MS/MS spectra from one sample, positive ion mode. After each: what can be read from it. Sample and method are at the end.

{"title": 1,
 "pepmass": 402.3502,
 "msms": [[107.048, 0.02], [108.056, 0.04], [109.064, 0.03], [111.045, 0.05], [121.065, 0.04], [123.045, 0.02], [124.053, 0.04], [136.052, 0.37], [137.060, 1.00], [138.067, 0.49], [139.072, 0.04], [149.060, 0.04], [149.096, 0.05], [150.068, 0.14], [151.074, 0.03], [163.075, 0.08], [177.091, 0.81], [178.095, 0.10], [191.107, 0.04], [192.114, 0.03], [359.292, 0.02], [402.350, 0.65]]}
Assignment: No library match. Candidate ion formulas, none certain: C25H44N3O+ 0.15. tR 10.6 min.

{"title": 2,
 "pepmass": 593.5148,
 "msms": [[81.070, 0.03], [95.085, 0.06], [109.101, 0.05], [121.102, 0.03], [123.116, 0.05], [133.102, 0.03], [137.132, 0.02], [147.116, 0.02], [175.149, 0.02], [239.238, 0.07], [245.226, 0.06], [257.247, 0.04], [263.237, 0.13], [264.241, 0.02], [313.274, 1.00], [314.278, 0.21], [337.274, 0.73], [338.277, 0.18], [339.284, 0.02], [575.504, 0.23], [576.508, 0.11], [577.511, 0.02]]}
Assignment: Peaks explained: 337.274 C21H37O3+, 313.274 C19H37O3+. Tentative composition C37H69O5+. tR 10.6 min.

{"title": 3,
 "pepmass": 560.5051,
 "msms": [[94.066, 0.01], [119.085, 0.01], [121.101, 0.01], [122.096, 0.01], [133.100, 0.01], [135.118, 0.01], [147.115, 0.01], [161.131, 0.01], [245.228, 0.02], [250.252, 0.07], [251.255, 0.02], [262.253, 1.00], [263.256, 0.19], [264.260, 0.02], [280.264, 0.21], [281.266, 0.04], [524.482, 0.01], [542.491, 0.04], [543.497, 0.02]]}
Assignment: Fragments: 280.264 C18H34NO+, 262.253 C18H32N+. Tentatively the lipid Cer 36:4;O2 (C36H65NO3, [M+H]+). tR 10.6 min.

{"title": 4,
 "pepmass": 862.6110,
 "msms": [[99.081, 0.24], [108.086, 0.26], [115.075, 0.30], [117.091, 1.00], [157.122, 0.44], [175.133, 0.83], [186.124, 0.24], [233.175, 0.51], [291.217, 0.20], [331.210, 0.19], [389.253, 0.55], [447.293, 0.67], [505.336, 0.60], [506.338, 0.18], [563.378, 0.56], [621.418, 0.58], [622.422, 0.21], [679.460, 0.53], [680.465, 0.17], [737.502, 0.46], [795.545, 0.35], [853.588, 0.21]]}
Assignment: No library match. Formula: undetermined. tR 10.6 min.

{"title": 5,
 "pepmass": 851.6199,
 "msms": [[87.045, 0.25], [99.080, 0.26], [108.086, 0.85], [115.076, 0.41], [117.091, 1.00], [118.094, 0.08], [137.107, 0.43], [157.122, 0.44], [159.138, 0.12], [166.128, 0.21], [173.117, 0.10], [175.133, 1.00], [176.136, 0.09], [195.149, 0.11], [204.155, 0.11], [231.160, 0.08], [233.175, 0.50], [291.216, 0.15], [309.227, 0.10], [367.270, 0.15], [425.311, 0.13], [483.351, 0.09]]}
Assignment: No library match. Formula: undetermined. Low-mass fragments fit 137.107 C8H13N2+, 115.076 C6H11O2+, 87.045 C4H7O2+. tR 10.6 min.

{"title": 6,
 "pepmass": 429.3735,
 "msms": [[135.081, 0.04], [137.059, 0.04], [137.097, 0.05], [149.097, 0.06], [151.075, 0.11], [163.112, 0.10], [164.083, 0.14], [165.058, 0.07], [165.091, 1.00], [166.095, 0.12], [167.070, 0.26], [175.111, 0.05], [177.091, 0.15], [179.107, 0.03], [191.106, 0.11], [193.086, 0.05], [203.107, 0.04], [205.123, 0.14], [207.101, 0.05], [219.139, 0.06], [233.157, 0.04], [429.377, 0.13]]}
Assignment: Peaks explained: 219.139 C14H19O2+, 205.123 C13H17O2+, 191.106 C12H15O2+, 177.091 C11H13O2+, 165.091 C10H13O2+, 163.112 C11H15O+. Tentative composition C29H49O2+. tR 10.7 min.
Possible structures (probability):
Cc1c(C)c2c(c(C)c1O)C=CC(C)(CCCC(C)CCCC(C)CCCC(C)C)O2 as [M+H]+, p=30%
Tocopherylquinone, CC1=C(C)C(=O)C(CCC(C)(O)CCCC(C)CCCC(C)CCCC(C)C)=C(C)C1=O as [M+H-H2O]+, p=7%
something else, p=63%

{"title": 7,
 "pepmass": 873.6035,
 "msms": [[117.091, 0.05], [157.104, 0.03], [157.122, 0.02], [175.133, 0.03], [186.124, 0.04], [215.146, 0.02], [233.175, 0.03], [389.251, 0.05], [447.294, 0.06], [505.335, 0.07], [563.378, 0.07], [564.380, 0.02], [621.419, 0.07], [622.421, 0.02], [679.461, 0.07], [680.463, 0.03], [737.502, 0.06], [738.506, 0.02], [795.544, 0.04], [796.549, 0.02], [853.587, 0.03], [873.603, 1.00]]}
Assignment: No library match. Formula: undetermined. tR 10.7 min.

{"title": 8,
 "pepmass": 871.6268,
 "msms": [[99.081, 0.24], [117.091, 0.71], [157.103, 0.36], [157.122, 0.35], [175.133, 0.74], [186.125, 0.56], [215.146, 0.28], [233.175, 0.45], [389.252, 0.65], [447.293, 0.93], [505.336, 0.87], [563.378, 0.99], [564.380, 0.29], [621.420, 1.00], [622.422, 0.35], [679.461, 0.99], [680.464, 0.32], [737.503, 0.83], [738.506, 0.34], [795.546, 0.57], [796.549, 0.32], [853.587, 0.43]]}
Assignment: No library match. Formula: undetermined. Low-mass fragments fit 99.081 C6H11O+. tR 10.7 min.

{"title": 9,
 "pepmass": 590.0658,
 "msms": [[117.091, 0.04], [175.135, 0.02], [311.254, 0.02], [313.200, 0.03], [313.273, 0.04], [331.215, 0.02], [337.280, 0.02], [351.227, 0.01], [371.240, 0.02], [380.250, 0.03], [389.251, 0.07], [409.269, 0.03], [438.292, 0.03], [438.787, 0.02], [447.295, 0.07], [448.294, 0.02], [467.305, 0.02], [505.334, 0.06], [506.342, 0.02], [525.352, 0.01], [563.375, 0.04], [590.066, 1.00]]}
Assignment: Likely inorganic or metal-containing ion. A better scan would help confirm this. tR 10.7 min.

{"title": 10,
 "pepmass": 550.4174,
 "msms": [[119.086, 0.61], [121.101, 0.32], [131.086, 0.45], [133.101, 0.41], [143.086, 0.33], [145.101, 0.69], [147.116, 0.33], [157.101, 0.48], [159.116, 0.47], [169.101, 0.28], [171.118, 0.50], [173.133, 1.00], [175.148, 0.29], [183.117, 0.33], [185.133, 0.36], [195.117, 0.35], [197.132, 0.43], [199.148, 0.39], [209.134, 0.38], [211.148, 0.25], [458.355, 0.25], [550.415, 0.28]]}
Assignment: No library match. Formula: undetermined. Low-mass fragments fit 173.133 C13H17+, 171.118 C13H15+, 145.101 C11H13+, 131.086 C10H11+, 119.086 C9H11+. tR 10.8 min.

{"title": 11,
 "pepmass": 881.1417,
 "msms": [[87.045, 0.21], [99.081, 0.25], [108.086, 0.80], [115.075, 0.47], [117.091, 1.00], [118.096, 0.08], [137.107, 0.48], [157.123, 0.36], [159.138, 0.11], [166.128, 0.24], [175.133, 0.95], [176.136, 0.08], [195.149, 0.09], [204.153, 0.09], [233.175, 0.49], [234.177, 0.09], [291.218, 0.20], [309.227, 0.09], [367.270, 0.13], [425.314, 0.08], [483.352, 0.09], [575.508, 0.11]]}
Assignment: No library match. Formula: undetermined. Low-mass fragments fit 157.123 C9H17O2+, 87.045 C4H7O2+. tR 10.8 min.

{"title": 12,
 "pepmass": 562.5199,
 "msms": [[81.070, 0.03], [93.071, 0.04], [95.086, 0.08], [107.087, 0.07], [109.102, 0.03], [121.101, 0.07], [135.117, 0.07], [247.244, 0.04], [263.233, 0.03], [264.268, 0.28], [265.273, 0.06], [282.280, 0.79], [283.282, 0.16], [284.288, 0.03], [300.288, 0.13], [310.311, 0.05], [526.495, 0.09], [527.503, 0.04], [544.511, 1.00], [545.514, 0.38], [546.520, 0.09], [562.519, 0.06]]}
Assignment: Fragment formulas: 544.511 C36H66NO2+, 282.280 C18H36NO+, 264.268 C18H34N+, 95.086 C7H11+. Tentatively the lipid Cer 36:3;O2 (C36H67NO3, [M+H]+). tR 10.8 min.

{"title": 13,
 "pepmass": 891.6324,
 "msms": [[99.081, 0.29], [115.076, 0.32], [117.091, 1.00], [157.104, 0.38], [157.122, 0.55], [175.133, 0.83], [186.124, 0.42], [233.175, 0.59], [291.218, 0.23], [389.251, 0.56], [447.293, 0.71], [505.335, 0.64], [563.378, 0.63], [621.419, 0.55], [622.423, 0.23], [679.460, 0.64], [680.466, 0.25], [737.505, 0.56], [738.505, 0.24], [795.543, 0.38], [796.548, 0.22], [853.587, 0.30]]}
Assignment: Likely siloxane background ion. A better scan would help confirm this. tR 10.8 min.

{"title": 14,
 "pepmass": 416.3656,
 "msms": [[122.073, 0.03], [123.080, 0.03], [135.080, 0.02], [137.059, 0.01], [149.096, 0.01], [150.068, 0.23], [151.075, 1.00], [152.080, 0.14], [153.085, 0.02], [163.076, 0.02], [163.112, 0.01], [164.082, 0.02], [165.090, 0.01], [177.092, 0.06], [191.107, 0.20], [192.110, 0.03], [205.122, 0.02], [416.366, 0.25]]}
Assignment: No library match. Candidate ion formulas, none certain: C26H46N3O+ 0.09. tR 10.9 min.

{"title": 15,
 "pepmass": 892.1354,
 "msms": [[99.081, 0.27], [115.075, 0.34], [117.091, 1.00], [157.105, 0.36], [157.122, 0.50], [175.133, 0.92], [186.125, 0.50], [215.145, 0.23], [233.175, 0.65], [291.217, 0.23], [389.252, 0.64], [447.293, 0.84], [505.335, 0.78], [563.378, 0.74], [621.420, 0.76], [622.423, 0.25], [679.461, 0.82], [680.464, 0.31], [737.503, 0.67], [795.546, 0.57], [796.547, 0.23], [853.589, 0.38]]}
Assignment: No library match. Formula: undetermined. tR 10.9 min.

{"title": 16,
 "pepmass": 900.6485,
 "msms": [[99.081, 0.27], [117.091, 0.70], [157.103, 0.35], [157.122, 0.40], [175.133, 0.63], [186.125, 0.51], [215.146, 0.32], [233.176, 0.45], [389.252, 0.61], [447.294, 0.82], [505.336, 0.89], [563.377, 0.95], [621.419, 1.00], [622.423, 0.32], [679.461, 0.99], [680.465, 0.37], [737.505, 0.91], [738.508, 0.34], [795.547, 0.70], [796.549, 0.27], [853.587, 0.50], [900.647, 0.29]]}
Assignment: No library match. Formula: undetermined. tR 10.9 min.

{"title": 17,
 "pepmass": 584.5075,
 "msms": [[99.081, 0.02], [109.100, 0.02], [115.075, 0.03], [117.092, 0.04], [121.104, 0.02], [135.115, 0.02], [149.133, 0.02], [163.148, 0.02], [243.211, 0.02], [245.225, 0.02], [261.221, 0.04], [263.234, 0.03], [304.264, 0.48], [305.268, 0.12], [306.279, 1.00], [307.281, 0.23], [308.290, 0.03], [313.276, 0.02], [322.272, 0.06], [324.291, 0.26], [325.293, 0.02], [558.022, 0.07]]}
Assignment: Main product ions: 306.279 C20H36NO+, 304.264 C20H34NO+. C38H66NO3+; most likely C38H65NO3 as [M+H]+. No structure assigned. Likely class: Fatty Acyls. tR 11.0 min.
Possible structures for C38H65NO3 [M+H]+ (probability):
CCC=CCC=CCC=CCCCCCCCC(=O)NCCOC(=O)CCCCCCCC=CCC=CCCCCC (in silico), p=11%
something else, p=89%

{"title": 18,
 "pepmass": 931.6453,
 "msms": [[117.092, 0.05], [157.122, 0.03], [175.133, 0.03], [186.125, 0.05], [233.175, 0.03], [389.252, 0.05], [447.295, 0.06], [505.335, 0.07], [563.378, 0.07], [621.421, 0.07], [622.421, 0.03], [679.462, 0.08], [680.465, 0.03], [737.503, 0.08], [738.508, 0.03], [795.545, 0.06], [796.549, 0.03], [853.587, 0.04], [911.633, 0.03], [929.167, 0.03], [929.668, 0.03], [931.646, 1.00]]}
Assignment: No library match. Formula: undetermined. Low-mass fragments fit 117.092 C6H13O2+. tR 11.1 min.

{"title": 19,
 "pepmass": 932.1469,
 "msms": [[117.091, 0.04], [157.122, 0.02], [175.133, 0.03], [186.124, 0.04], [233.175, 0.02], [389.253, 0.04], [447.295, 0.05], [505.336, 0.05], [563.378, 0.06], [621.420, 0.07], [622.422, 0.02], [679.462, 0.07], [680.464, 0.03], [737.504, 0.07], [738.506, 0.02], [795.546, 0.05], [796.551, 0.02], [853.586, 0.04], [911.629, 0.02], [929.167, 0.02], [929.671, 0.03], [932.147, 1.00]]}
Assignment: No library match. Formula: undetermined. tR 11.1 min.

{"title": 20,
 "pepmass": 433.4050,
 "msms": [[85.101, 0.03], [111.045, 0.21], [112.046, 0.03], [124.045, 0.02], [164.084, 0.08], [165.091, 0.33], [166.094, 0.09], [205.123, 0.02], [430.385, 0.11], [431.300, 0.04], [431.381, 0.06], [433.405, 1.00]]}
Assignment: Assigned ions: 165.091 C10H13O2+, 111.045 C6H7O2+, 85.101 C6H13+. [M+H]+ of C29H52O2; probably 5-Tricosyl-1,3-benzenediol, CCCCCCCCCCCCCCCCCCCCCCCc1cc(O)cc(O)c1 or a near isomer. Likely class: Phenols. tR 11.1 min.
Possible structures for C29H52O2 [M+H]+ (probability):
5-Tricosyl-1,3-benzenediol, CCCCCCCCCCCCCCCCCCCCCCCc1cc(O)cc(O)c1, p=73%
something else, p=27%

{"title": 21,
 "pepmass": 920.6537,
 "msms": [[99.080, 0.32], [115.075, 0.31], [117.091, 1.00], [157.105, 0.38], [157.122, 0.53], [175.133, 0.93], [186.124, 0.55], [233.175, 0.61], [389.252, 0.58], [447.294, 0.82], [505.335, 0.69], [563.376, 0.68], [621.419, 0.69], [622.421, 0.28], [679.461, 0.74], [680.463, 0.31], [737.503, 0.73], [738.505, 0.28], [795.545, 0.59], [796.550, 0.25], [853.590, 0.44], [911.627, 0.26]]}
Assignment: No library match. Formula: undetermined. tR 11.1 min.

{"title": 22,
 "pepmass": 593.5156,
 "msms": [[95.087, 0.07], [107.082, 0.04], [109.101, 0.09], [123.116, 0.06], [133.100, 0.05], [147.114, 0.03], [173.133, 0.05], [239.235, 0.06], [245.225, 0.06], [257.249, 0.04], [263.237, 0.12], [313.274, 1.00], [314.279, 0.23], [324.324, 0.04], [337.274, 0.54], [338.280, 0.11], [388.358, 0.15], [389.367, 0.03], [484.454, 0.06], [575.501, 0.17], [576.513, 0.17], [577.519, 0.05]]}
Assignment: Assigned ions: 575.501 C37H67O4+, 337.274 C21H37O3+, 313.274 C19H37O3+. Tentative composition C37H69O5+. tR 11.2 min.

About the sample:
Source given for the study: food metagenome
Acquired on: maXis
Extract: ethanol
Method: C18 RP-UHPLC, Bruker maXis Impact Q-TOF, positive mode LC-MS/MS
Material: food and beverage
Project: Global Foodomics dataset 3500
